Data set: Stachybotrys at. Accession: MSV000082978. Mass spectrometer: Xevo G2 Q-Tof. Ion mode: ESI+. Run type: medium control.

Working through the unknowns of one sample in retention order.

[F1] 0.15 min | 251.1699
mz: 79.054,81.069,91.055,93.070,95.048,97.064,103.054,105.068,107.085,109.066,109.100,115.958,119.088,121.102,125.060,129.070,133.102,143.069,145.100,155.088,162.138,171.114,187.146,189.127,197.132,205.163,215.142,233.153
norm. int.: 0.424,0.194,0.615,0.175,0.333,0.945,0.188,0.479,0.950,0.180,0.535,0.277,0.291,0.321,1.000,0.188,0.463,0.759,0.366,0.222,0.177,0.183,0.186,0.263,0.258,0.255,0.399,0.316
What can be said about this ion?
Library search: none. Ranked ion formulas (unconfirmed): C12H27O3S+ (score 0.25, explains 55%).

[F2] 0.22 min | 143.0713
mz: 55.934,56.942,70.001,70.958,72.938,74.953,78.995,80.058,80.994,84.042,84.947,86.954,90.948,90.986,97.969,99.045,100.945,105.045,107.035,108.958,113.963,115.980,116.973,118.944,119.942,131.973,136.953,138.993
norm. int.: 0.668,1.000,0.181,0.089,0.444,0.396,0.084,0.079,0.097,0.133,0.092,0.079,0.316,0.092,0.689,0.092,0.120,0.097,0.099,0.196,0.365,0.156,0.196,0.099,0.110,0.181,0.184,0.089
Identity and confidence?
Tentative composition C7H11O3+. Much of the strong signal is not assigned to this ion.

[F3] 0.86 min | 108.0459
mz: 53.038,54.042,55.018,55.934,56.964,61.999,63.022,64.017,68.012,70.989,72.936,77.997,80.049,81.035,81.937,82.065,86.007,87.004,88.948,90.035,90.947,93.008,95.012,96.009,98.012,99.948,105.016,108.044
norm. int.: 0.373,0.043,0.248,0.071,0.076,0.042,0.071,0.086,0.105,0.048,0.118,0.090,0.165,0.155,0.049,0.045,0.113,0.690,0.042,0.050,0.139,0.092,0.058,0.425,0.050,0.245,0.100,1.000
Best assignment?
Tentative composition C6H6NO+. This ion alone may not settle the call.

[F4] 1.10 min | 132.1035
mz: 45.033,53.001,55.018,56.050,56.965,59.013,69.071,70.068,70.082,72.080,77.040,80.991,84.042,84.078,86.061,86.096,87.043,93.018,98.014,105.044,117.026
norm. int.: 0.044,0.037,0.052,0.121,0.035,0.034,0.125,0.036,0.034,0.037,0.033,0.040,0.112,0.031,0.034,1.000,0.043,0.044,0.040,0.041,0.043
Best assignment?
C6H14NO2+; most likely C6H13NO2 as [M+H]+. No structure assigned. Estimated probability 0.80.
Possible structures for C6H13NO2 [M+H]+ (probability): Leucine, CC(C)CC(N)C(=O)O: 13%; Norleucine, CCCCC(N)C(=O)O: 9%; Isoleucine, CCC(C)C(N)C(=O)O: 4%; something else: 74%
Peaks: m/z 86.096 C5H12N+ (CH2O2 lost); m/z 69.071 C5H9+ (CH5NO2 lost); m/z 56.050 C3H6N+ (C3H8O2 lost); m/z 55.018 C3H3O+ (C3H11NO lost); m/z 45.033 C2H5O+ (C4H9NO lost)

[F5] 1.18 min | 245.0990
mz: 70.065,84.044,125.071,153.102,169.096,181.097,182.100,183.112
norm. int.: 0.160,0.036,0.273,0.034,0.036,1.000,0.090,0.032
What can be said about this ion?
Tentatively Cyclo(L-Pro-OMet), C[S+]([O-])CCC1NC(=O)C2CCCN2C1=O or a related isomer (C10H16N2O3S, [M+H]+). Estimated probability 0.65.
Possible structures for C10H16N2O3S [M+H]+ (probability): Cyclo(L-Pro-OMet), C[S+]([O-])CCC1NC(=O)C2CCCN2C1=O: 65%; something else: 35%
Peaks: m/z 181.097 C9H13N2O2+ (CH4OS lost); m/z 125.071 C6H9N2O+; m/z 70.065 C4H8N+

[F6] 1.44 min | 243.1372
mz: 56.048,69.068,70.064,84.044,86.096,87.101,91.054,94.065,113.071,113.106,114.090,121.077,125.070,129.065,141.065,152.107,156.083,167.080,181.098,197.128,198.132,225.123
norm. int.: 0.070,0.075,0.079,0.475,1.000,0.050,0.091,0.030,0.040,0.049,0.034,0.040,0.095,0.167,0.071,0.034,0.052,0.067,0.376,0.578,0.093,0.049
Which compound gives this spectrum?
C11H19N2O4+; most likely C11H18N2O4 as [M+H]+. No structure assigned. Class: Carboxylic acids and derivatives. Estimated probability 0.79.
Possible structures for C11H18N2O4 [M+H]+ (probability): 3-(5-butan-2-yl-3,6-dioxopiperazin-2-yl)propanoic acid, CCC(C)C1NC(=O)C(CCC(=O)O)NC1=O: 7%; PyroglutamylIsoleucine, CCC(C)C(NC(=O)C1CCC(=O)N1)C(=O)O: 6%; Pyroglutamylleucine, CC(C)CC(NC(=O)C1CCC(=O)N1)C(=O)O: 5%; something else: 82%
Peaks: m/z 225.123 C11H17N2O3+ (H2O lost); m/z 197.128 C10H17N2O2+ (CH2O2 lost); m/z 181.098 C9H13N2O2+ (C2H6O2 lost); m/z 167.080 C8H11N2O2+ (C3H8O2 lost); m/z 141.065 C6H9N2O2+; m/z 129.065 C5H9N2O2+; m/z 125.070 C6H9N2O+; m/z 121.077 C7H9N2+; m/z 113.106 C6H13N2+; m/z 113.071 C5H9N2O+; m/z 91.054 C7H7+; m/z 86.096 C5H12N+; m/z 84.044 C4H6NO+; m/z 70.064 C4H8N+; m/z 56.048 C3H6N+

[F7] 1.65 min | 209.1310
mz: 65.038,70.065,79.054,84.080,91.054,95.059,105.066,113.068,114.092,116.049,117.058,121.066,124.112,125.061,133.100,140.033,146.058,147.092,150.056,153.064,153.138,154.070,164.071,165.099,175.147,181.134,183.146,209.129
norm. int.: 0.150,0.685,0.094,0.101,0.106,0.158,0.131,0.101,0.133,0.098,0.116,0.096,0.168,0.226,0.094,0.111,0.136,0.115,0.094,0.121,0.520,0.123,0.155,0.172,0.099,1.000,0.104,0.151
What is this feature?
Tentative composition C11H17N2O2+. Estimated probability 0.61.
Peaks: m/z 209.129 C11H17N2O2+ (precursor); m/z 181.134 C10H17N2O+ (CO lost); m/z 153.138 C9H17N2+ (C2O2 lost); m/z 147.092 C9H11N2+ (C2H6O2 lost); m/z 133.100 C10H13+ (CH4N2O2 lost); m/z 124.112 C8H14N+ (C3H3NO2 lost); m/z 117.058 C8H7N+•; m/z 116.049 C8H6N+ (C3H11NO2 lost); m/z 114.092 C6H12NO+ (C5H5NO lost); m/z 105.066 C3H9N2O2+; m/z 95.059 C5H7N2+; m/z 91.054 C7H7+; m/z 84.080 C5H10N+; m/z 79.054 C6H7+; m/z 70.065 C4H8N+; m/z 65.038 C5H5+

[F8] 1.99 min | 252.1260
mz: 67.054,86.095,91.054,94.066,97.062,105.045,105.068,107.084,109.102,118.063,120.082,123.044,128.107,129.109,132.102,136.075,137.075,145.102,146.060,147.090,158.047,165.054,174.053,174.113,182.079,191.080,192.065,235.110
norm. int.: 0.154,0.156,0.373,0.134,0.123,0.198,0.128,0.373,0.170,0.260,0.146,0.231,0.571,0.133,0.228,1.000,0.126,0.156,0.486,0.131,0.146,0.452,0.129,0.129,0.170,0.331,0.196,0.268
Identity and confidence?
Tentatively Tyr-C4:0, CCCC(=O)NC(Cc1ccc(O)cc1)C(=O)O (C13H17NO4, [M+H]+). Class: Carboxylic acids and derivatives. Estimated probability 0.52.
Possible structures for C13H17NO4 [M+H]+ (probability): Tyr-C4:0, CCCC(=O)NC(Cc1ccc(O)cc1)C(=O)O: 52%; CC(C)C(=O)NC(Cc1ccc(O)cc1)C(=O)O: 9%; something else: 39%
Peaks: m/z 192.065 C10H10NO3+ (C3H8O lost); m/z 165.054 C9H9O3+ (C4H9NO lost); m/z 146.060 C9H8NO+; m/z 145.102 C11H13+; m/z 136.075 C8H10NO+; m/z 132.102 C6H14NO2+; m/z 128.107 C7H14NO+; m/z 123.044 C7H7O2+; m/z 109.102 C8H13+; m/z 94.066 C6H8N+; m/z 91.054 C7H7+; m/z 67.054 C5H7+

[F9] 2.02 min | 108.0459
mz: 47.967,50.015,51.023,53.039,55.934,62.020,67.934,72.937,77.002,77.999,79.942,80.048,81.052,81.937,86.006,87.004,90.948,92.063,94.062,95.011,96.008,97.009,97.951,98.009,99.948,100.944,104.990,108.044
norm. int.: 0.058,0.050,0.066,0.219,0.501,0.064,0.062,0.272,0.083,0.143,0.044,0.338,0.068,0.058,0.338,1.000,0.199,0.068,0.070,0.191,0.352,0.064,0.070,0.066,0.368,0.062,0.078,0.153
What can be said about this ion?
The ion is C6H6NO+. May be an in-source fragment. Much of the strong signal is not assigned to this ion.

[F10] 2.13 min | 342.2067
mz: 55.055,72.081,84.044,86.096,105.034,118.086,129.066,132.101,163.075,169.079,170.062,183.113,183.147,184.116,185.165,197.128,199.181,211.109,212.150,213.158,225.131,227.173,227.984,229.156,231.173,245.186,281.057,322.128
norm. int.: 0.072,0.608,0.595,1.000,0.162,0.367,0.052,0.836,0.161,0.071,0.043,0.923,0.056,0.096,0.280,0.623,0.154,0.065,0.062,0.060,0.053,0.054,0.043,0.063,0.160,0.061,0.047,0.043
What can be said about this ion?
C16H28N3O5+; most likely C16H27N3O5 as [M+H]+. No structure assigned. Estimated probability 0.78.
Possible structures for C16H27N3O5 [M+H]+ (probability): CC(C)CC(NC(=O)C(NC(=O)C1CCC(=O)N1)C(C)C)C(=O)O (in silico): 9%; CCC(C)C(NC(=O)C(NC(=O)C1CCC(=O)N1)C(C)C)C(=O)O (in silico): 4%; something else: 87%
Peaks: m/z 245.186 C12H25N2O3+ (C4H3NO2 lost); m/z 231.173 C14H21N3+•; m/z 213.158 C11H21N2O2+; m/z 199.181 C11H23N2O+; m/z 197.128 C10H17N2O2+; m/z 185.165 C10H21N2O+; m/z 183.113 C9H15N2O2+; m/z 163.075 C10H11O2+; m/z 132.101 C6H14NO2+; m/z 129.066 C5H9N2O2+; m/z 118.086 C5H12NO2+; m/z 105.034 C7H5O+; m/z 86.096 C5H12N+; m/z 84.044 C4H6NO+; m/z 72.081 C4H10N+

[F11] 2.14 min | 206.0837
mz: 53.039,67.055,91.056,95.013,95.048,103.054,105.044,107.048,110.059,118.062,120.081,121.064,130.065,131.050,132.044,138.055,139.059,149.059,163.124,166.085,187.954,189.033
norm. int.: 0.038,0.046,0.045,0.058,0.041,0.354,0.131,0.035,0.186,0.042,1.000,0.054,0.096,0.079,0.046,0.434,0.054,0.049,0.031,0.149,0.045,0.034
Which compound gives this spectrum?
C11H12NO3+; most likely C11H11NO3 as [M+H]+. No structure assigned. Estimated probability 0.72.
Peaks: m/z 149.059 C9H9O2+ (C2H3NO lost); m/z 138.055 C7H8NO2+ (C4H4O lost); m/z 132.044 C8H6NO+ (C3H6O2 lost); m/z 130.065 C9H8N+ (C2H4O3 lost); m/z 121.064 C8H9O+ (C3H3NO2 lost); m/z 120.081 C8H10N+ (C3H2O3 lost); m/z 110.059 C6H8NO+ (C5H4O2 lost); m/z 103.054 C8H7+; m/z 95.048 C6H7O+; m/z 95.013 C5H3O2+; m/z 67.055 C5H7+

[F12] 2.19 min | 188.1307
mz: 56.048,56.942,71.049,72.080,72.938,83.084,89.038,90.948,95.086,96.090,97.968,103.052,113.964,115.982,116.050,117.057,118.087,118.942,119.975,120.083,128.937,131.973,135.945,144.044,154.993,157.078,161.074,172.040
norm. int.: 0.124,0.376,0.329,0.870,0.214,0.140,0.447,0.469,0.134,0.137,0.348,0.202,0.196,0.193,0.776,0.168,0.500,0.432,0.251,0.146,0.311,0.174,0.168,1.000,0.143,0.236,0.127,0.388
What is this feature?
Tentative composition C9H18NO3+. This scan alone may not settle the call. Much of the strong signal is not assigned to this ion.

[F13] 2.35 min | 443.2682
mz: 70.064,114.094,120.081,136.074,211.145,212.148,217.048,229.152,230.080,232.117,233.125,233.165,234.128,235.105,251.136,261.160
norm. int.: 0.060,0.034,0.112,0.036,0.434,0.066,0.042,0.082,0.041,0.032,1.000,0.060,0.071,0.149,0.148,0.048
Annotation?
The ion is C22H36N4NaO4+. This scan alone may not settle the call. Estimated probability 0.90.
Peaks: m/z 251.136 C11H20N2NaO3+; m/z 235.105 C10H16N2NaO3+; m/z 233.165 C14H21N2O+; m/z 229.152 C9H22N2NaO3+; m/z 120.081 C8H10N+; m/z 70.064 C4H8N+

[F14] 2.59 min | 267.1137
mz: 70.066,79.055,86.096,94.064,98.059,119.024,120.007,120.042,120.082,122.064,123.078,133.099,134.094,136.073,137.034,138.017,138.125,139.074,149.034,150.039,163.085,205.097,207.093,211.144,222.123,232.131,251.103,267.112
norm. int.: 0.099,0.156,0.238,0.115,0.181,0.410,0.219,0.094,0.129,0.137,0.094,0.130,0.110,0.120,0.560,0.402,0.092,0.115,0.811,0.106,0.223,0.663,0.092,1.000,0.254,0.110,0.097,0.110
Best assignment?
Tentative composition C14H16N2NaO2+. This ion alone may not settle the call. Estimated probability 0.75.
Peaks: m/z 267.112 C14H16N2NaO2+ (precursor); m/z 207.093 C14H11N2+ (H5NaO2 lost); m/z 163.085 C9H11N2O+; m/z 149.034 C7H5N2O2+; m/z 139.074 C6H12NaO2+; m/z 137.034 C6H5N2O2+; m/z 136.073 C6H11NNaO+; m/z 123.078 C6H12NaO+; m/z 120.082 C8H10N+; m/z 120.042 C5H7NNaO+; m/z 94.064 C6H8N+; m/z 86.096 C5H12N+; m/z 79.055 C6H7+

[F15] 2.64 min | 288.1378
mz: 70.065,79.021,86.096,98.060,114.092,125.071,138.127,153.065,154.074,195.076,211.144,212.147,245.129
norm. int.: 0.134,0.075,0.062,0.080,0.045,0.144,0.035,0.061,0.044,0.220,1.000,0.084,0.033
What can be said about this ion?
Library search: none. Formula: undetermined. By mass alone: 86.096 C5H12N+, 70.065 C4H8N+.

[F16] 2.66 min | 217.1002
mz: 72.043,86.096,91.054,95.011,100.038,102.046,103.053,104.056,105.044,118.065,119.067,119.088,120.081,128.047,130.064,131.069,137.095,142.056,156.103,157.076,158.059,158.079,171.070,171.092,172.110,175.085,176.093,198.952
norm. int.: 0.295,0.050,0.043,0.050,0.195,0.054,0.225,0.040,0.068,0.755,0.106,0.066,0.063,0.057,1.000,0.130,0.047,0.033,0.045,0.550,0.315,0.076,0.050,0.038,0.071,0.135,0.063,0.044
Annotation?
Tentatively N-Acetyl-beta-oxotryptamine, CC(=O)NCC(=O)c1c[nH]c2ccccc12 (C12H12N2O2, [M+H]+). Estimated probability 0.69.
Possible structures for C12H12N2O2 [M+H]+ (probability): N-Acetyl-beta-oxotryptamine, CC(=O)NCC(=O)c1c[nH]c2ccccc12: 69%; N-[(1S)-1-(1H-indol-3-yl)-2-oxoethyl]acetamide, CC(=O)NC(C=O)c1c[nH]c2ccccc12: 4%; something else: 27%
Peaks: m/z 157.076 C10H9N2+ (C2H4O2 lost); m/z 130.064 C9H8N+ (C3H5NO2 lost); m/z 120.081 C8H10N+ (C4H3NO2 lost); m/z 118.065 C8H8N+ (C4H5NO2 lost); m/z 105.044 C6H5N2+; m/z 103.053 C8H7+; m/z 100.038 C4H6NO2+; m/z 91.054 C7H7+; m/z 72.043 C3H6NO+

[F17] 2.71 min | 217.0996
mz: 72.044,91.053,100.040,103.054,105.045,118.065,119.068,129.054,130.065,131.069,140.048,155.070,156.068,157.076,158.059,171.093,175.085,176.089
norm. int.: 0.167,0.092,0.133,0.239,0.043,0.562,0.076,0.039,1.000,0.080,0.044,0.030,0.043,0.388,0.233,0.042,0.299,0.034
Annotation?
[M+H]+ of C12H12N2O2, probably N-Acetyl-beta-oxotryptamine, CC(=O)NCC(=O)c1c[nH]c2ccccc12. Estimated probability 0.70.
Possible structures for C12H12N2O2 [M+H]+ (probability): N-Acetyl-beta-oxotryptamine, CC(=O)NCC(=O)c1c[nH]c2ccccc12: 70%; N-[(1S)-1-(1H-indol-3-yl)-2-oxoethyl]acetamide, CC(=O)NC(C=O)c1c[nH]c2ccccc12: 4%; something else: 26%
Peaks: m/z 175.085 C10H11N2O+ (C2H2O lost); m/z 158.059 C10H8NO+ (piece *CC(=O)c1c[nH]c2ccccc12); m/z 157.076 C10H9N2+ (C2H4O2 lost); m/z 140.048 C10H6N+ (C2H7NO2 lost); m/z 130.065 C9H8N+ indolylmethyl (quinolinium); m/z 118.065 C8H8N+ (piece *c1c[nH]c2ccccc12); m/z 105.045 C6H5N2+; m/z 103.054 C8H7+; m/z 100.040 C4H6NO2+ (piece *C(=O)CNC(C)=O); m/z 72.044 C3H6NO+

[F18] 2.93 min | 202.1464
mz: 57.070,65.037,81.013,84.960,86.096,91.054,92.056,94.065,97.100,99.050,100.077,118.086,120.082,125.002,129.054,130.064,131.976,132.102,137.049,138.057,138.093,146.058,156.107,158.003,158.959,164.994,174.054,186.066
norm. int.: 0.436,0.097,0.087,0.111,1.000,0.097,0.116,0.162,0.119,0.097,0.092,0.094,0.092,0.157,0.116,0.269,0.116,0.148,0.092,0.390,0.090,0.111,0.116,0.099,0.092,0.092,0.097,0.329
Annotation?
C10H20NO3+; most likely C10H19NO3 as [M+H]+. No structure assigned. Estimated probability 0.80.
Peaks: m/z 132.102 C6H14NO2+ (C4H6O lost); m/z 129.054 C6H9O3+ (C4H11N lost); m/z 118.086 C5H12NO2+ (C5H8O lost); m/z 97.100 C7H13+; m/z 94.065 C6H8N+; m/z 91.054 C7H7+; m/z 86.096 C5H12N+; m/z 57.070 C4H9+

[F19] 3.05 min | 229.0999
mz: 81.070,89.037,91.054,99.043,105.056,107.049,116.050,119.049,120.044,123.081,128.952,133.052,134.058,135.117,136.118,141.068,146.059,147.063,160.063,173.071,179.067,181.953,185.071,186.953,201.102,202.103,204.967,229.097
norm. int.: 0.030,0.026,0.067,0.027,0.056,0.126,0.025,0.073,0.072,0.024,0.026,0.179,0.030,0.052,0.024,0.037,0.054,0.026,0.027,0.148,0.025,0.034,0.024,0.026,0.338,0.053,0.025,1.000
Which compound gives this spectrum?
Tentative composition C13H13N2O2+. Estimated probability 0.59.
Peaks: m/z 229.097 C13H13N2O2+ (precursor); m/z 201.102 C12H13N2O+ (CO lost); m/z 185.071 C11H9N2O+ (C2H4O lost); m/z 173.071 C10H9N2O+ (C3H4O lost); m/z 146.059 C9H8NO+ (C4H5NO lost); m/z 133.052 C8H7NO+•; m/z 120.044 C7H6NO+; m/z 119.049 C8H7O+; m/z 116.050 C8H6N+; m/z 107.049 C7H7O+; m/z 105.056 C7H7N+•; m/z 91.054 C7H7+; m/z 81.070 C6H9+
